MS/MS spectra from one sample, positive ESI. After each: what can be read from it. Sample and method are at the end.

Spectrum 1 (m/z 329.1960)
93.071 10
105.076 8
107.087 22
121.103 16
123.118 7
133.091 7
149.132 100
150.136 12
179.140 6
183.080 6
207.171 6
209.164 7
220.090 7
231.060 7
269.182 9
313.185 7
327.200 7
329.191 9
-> Neutral losses: C6H12O6 to 149.132. Tentative composition C17H29O6+. It comes off at 319 s.

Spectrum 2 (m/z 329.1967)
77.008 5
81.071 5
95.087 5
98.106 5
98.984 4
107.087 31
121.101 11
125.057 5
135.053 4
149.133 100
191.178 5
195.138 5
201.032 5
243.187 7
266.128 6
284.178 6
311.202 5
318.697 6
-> Neutral losses: C6H12O6 to 149.133. Ion C17H29O6+, likely [M+H]+ of C17H28O6; structure open. This scan alone may not settle the call. It comes off at 318 s.

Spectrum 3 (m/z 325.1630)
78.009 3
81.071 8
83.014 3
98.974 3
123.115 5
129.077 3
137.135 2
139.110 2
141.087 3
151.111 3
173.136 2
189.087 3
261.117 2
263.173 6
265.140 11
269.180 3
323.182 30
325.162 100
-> Neutral losses: C2H4O2 to 265.140. Tentative composition C15H26NaO6+. This scan alone may not settle the call. It comes off at 306 s.

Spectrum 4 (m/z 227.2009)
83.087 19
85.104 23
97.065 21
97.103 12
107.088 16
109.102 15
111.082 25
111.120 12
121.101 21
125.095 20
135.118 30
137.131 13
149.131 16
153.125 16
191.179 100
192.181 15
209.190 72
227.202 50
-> Neutral losses: H2O to 209.190, 2 H2O to 191.179. Low-mass fragments fit 109.102 C8H13+, 97.065 C6H9O+. Candidate ion formulas, none certain: C14H27O2+ (43% of fragment height). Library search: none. It comes off at 326 s.

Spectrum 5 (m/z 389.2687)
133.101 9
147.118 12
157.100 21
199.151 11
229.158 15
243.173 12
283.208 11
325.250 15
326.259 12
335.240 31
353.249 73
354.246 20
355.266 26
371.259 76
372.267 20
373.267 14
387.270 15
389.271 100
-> Neutral losses: H2O to 371.259. Low-mass fragments fit 133.101 C10H13+. Formula: undetermined. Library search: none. It comes off at 315 s.

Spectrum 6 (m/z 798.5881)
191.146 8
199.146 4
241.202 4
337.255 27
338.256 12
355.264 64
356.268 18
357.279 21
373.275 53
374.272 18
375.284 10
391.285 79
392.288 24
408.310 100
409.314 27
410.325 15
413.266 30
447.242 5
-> Tentative composition C48H80NO8+. This ion alone may not settle the call. It comes off at 307 s.

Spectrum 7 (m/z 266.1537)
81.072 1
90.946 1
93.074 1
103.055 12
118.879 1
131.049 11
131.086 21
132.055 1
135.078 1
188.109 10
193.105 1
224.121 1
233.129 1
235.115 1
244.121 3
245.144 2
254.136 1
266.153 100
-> Tentative composition C18H20NO+. This ion alone may not settle the call. It comes off at 310 s.

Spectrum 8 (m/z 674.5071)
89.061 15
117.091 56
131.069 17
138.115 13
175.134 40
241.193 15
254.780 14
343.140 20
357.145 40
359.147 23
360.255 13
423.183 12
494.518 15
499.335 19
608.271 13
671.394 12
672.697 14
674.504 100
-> Tentative composition C33H72NO12+. This scan alone may not settle the call. It comes off at 321 s.

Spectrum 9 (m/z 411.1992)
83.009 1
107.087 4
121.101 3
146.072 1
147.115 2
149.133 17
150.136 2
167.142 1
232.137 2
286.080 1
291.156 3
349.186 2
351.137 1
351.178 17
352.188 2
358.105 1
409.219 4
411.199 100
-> Neutral losses: C2H4O2 to 351.178. Ion formula C19H32NaO8+; adduct and structure open. This scan alone may not settle the call. It comes off at 319 s.

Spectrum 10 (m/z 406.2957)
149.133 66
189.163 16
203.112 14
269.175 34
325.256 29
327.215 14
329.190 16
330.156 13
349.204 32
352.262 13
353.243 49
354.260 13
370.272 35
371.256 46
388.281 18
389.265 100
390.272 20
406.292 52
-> Formula: undetermined. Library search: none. It comes off at 314 s.

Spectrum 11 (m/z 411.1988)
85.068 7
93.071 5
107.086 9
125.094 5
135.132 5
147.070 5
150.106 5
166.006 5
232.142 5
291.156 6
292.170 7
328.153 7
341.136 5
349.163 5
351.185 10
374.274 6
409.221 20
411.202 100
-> Low-mass fragments fit 107.086 C8H11+. Formula: undetermined. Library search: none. It comes off at 312 s.

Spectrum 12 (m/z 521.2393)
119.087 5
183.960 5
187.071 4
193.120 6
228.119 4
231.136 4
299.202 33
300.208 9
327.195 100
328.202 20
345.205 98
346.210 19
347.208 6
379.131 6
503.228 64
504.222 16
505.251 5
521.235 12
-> Neutral losses: H2O to 503.228. Ion C27H37O10+, likely [M+H]+ of C27H36O10; structure open. This scan alone may not settle the call. It comes off at 317 s.
Candidates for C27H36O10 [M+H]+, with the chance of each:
- 32% CCCCCc1cc(O)c2c(c1)OC(C)(C)C1CCC(C(=O)OC3OC(C(=O)O)C(O)C(O)C3O)=CC21
- 6% CCCCCc1cc(OC2OC(C(=O)O)C(O)C(O)C2O)c2c(c1)OC(C)(C)C1CCC(C(=O)O)=CC21
- 62% not listed

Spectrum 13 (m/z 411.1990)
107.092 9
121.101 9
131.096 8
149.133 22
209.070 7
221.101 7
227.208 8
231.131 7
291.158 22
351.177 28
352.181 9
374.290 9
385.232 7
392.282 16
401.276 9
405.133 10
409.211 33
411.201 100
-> Neutral losses: C2H4O2 to 351.177. Low-mass fragments fit 121.101 C9H13+. Formula: undetermined. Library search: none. It comes off at 311 s.

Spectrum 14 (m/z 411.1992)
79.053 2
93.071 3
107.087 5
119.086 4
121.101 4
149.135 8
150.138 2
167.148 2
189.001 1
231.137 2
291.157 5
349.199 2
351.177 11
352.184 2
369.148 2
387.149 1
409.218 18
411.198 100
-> Neutral losses: C2H4O2 to 351.177. Tentative composition C19H32NaO8+. This scan alone may not settle the call. It comes off at 318 s.

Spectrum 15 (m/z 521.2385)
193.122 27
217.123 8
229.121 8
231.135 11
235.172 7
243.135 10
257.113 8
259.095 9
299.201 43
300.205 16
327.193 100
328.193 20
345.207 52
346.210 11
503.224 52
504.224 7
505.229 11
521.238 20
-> Neutral losses: C6H8O6 to 345.207. Ion C27H37O10+, likely [M+H]+ of C27H36O10; structure open. It comes off at 316 s.
Candidates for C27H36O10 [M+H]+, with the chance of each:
- 21% CCCCCc1cc(O)c2c(c1)OC(C)(C)C1CCC(C(=O)OC3OC(C(=O)O)C(O)C(O)C3O)=CC21
- 3% CCCCCc1cc(OC2OC(C(=O)O)C(O)C(O)C2O)c2c(c1)OC(C)(C)C1CCC(C(=O)O)=CC21
- 76% not listed

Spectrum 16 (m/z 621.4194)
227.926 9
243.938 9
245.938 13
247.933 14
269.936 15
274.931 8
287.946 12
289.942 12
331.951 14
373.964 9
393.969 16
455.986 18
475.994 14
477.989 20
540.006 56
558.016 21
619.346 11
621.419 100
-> Tentative composition C30H62NaO11+. This ion alone may not settle the call. Much of the strong signal is not assigned to this ion. It comes off at 305 s.

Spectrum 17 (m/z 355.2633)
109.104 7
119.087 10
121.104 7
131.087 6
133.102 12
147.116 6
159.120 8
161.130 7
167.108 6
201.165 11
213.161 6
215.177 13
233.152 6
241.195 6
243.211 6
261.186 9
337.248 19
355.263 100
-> Ion formula C24H35O2+; adduct and structure open. This scan alone may not settle the call. It comes off at 307 s.

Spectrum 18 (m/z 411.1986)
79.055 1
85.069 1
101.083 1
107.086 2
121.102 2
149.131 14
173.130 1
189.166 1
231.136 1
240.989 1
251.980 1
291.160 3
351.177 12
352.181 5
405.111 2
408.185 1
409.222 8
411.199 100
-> Neutral losses: C2H4O2 to 351.177. Ion formula C19H32NaO8+; adduct and structure open. This scan alone may not settle the call. It comes off at 318 s.

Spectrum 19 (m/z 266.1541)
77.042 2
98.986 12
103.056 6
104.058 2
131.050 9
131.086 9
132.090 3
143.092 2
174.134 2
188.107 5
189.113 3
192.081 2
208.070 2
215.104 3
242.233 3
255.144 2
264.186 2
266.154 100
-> Neutral losses: C6H6 to 188.107. Formula: undetermined. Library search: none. It comes off at 311 s.

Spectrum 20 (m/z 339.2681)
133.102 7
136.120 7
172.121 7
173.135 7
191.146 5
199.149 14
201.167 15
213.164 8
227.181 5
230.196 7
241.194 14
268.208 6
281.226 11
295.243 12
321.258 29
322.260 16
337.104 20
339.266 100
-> Tentative composition C24H35O+. It comes off at 327 s.

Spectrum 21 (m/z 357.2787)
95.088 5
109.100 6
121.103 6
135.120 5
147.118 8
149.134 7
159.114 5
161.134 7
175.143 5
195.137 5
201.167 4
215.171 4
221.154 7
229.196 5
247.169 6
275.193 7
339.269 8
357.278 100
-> Ion formula C24H37O2+; adduct and structure open. It comes off at 321 s.

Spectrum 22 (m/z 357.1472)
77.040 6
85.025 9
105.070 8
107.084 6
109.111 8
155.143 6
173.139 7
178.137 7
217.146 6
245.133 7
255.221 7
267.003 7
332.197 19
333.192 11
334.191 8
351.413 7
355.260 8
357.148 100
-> Low-mass fragments fit 173.139 C7H17N4O+, 105.070 C8H9+. Formula: undetermined. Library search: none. It comes off at 317 s.

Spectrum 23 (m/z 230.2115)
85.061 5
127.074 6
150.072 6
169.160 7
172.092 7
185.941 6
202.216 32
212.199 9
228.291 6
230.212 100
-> Neutral losses: CO to 202.216. Ion formula C13H28NO2+; adduct and structure open. It comes off at 314 s.

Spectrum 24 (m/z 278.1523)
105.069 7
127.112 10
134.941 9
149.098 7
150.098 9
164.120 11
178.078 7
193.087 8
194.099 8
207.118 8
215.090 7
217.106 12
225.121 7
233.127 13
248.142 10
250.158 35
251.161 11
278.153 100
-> Neutral losses: CO to 250.158, CH2O to 248.142. Low-mass fragments fit 127.112 C8H15O+, 105.069 C8H9+. Formula: undetermined. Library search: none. It comes off at 320 s.

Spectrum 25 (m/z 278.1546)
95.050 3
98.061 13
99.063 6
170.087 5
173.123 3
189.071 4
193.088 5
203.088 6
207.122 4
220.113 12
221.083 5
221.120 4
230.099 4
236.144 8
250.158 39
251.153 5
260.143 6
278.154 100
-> Neutral losses: H2O to 260.143, CO to 250.158, C2H2O to 236.144. Tentative composition C19H20NO+. This scan alone may not settle the call. It comes off at 319 s.

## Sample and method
Organism: Homo sapiens
Instrument: maXis
Preparation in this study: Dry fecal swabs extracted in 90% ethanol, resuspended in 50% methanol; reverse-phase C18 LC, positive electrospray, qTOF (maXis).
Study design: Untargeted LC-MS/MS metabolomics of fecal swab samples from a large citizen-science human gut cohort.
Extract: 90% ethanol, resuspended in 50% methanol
Material: feces
Clinical group: unhealthy (not otherwise specified)
Study: AmericanGut3K dataset
